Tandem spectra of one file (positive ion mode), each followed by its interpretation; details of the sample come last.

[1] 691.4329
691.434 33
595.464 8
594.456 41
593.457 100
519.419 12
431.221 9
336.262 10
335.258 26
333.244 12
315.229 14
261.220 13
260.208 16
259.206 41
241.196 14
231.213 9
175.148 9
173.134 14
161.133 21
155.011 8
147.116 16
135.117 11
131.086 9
C39H64O8P+; most likely C39H63O8P as [M+H]+. No structure assigned. Elutes at 9.2 min.
Peaks: 131.086 = C10H11+; 135.117 = C10H15+; 155.011 = C3H8O5P+; 161.133 = C12H17+; 173.134 = C13H17+; 175.148 = C13H19+; 259.206 = C18H27O+; 333.244 = C21H33O3+; 335.258 = C21H35O3+; 431.221 = C21H36O7P+; 593.457 = C39H61O4+; 691.434 = C39H64O8P+ (precursor)

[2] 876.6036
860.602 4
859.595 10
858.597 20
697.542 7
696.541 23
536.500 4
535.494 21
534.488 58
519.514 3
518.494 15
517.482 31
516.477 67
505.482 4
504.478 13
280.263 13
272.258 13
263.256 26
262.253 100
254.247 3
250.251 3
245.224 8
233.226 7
Tentatively the lipid Hex2Cer 34:2;O3 (C46H85NO14, [M+H]+). Elutes at 9.4 min.
Peaks: 233.226 = C17H29+; 262.253 = C18H32N+; 272.258 = C16H34NO2+; 280.263 = C18H34NO+; 504.478 = C33H62NO2+; 516.477 = C34H62NO2+; 518.494 = C34H64NO2+; 534.488 = C34H64NO3+; 696.541 = C40H74NO8+; 858.597 = C46H84NO13+

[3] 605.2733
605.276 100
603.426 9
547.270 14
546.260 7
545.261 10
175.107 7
Best ion formula, uncertain: C33H42NaO9+. Elutes at 9.5 min.

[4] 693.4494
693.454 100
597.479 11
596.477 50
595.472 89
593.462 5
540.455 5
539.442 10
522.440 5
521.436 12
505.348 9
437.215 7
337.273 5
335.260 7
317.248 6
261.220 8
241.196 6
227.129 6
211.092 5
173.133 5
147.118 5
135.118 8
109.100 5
C39H66O8P+; most likely C39H65O8P as [M+H]+. No structure assigned. Elutes at 9.5 min.
Peaks: 147.118 = C11H15+; 173.133 = C13H17+; 241.196 = C18H25+; 317.248 = C21H33O2+; 337.273 = C21H37O3+; 595.472 = C39H63O4+; 693.454 = C39H66O8P+ (precursor)

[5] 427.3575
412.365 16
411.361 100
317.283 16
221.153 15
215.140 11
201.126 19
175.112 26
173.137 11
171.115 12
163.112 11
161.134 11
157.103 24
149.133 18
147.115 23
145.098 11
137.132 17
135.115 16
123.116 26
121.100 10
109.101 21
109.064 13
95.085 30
Best ion formula, uncertain: C29H47O2+. Elutes at 9.7 min.

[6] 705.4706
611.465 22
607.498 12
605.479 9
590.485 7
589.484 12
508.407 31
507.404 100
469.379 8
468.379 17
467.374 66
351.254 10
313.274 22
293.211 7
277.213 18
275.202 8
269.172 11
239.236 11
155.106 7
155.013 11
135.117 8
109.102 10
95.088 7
By mass alone: 135.117 C10H15+, 109.102 C8H13+. Elutes at 9.9 min.

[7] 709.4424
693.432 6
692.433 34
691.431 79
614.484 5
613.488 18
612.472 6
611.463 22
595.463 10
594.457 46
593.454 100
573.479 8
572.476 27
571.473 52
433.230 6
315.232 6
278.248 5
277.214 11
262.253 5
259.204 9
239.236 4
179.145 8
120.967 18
Best ion formula, uncertain: C37H67NaO9P+. Elutes at 10.1 min.

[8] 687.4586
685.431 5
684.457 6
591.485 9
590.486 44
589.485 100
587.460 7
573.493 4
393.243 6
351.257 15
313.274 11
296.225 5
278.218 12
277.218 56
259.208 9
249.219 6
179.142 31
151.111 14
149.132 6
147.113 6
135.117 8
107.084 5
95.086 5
C37H68O9P+; most likely C37H67O9P as [M+H]+. No structure assigned. Elutes at 10.9 min.

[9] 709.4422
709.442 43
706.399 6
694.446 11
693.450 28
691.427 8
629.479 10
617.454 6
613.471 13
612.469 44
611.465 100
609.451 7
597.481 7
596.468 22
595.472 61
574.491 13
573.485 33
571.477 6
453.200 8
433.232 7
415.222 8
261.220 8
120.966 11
Best ion formula, uncertain: C37H67NaO9P+. This ion alone may not settle the call. Elutes at 10.9 min.

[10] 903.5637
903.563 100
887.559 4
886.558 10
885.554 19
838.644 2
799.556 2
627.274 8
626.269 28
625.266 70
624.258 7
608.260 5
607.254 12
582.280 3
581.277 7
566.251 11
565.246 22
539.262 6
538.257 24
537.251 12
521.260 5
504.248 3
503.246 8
Best ion formula, uncertain: C55H75N4O7+. This spectrum alone may not be enough to confirm it. Elutes at 11.3 min.
Candidates for C55H74N4O7 [M+H]+, with the chance of each: C=Cc1c(C)c2cc3nc(c4c5nc(cc6[nH]c(cc1[nH]2)c(C)c6CC)C(C)=C5C(=O)OC4(O)C(=O)OC)C(CCC(=O)OCC=C(C)CCCC(C)CCCC(C)CCCC(C)C)C3C 10%; something else 90%
Peaks: 503.246 = C32H31N4O2+; 537.251 = C32H33N4O4+; 538.257 = C29H36N3O7+; 565.246 = C33H33N4O5+; 581.277 = C34H37N4O5+; 607.254 = C35H35N4O6+; 624.258 = C35H36N4O7+•; 625.266 = C35H37N4O7+; 885.554 = C55H73N4O6+; 886.558 = C55H74N4O6+•; 903.563 = C55H75N4O7+ (precursor)

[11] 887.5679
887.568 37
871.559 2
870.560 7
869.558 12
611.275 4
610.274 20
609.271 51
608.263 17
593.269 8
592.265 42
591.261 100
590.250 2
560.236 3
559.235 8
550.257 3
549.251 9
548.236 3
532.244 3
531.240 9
Best ion formula, uncertain: C55H75N4O6+. This spectrum alone may not be enough to confirm it. Elutes at 11.5 min.
Candidates for C55H74N4O6 [M+H]+, with the chance of each: Bacteriochlorophyll B, CC=C1c2cc3[nH]c4c(c3C)C(=O)C(C(=O)OC)c4c3nc(cc4[nH]c(cc(n2)C1C)c(C(C)=O)c4C)C(C)C3CCC(=O)OCC=C(C)CCCC(C)CCCC(C)CCCC(C)C 12%; C=Cc1c2[nH]c(c1C)C=C1NC(=C3c4[nH]c(c(C)c4C(=O)C3C(=O)OC)C=c3[nH]c(c(C=O)c3CC)=C2)C(CCC(=O)OCC=C(C)CCCC(C)CCCC(C)CCCC(C)C)C1C 4%; something else 84%
Peaks: 531.240 = C33H31N4O3+; 549.251 = C33H33N4O4+; 559.235 = C34H31N4O4+; 591.261 = C35H35N4O5+; 608.263 = C35H36N4O6+•; 609.271 = C35H37N4O6+; 869.558 = C55H73N4O5+; 887.568 = C55H75N4O6+ (precursor)

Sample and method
Source given for the study: food metagenome
Mass spectrometer: maXis
Preparation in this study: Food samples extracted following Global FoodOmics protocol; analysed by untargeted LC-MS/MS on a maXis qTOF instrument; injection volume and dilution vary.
Material: Silver Needles
Method: dilution 5x
Project: GFOP - subsets - Qemistree
Keywords: food, global foodomics
